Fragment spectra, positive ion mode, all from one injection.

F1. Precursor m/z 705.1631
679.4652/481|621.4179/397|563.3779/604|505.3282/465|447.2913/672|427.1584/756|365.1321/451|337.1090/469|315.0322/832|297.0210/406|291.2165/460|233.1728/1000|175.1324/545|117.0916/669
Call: Best ion formula, uncertain: C30H34NaO18+. This scan alone may not settle the call. Eluted at 588 s.

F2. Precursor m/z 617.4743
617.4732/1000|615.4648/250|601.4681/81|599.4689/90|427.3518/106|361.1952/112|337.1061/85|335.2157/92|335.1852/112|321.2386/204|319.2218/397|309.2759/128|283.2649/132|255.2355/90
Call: Best ion formula, uncertain: C36H66NaO6+. Eluted at 592 s.

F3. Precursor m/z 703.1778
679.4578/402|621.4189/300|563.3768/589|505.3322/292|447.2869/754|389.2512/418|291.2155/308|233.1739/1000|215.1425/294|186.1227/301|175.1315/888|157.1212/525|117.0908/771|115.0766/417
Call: Tentative formulas, best first: C32H37BrFN4O8+ 0.81. Top candidate: [M+H]+ of C32H36BrFN4O8. Assuming C32H37BrFN4O8+: fragments: 233.1739 C12H25O4+, 186.1227 C8H16N3O2+, 175.1315 C9H19O3+, 157.1212 C9H17O2+, 117.0908 C6H13O2+. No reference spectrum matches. Eluted at 593 s.

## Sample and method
Sample origin: Homo sapiens
Acquired on: maXis
Study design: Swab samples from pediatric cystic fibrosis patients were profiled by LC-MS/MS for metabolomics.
Method: maXis LC-MS/MS
Clinical group: pediatric cystic fibrosis
Project: Pediatric CF samples
Repository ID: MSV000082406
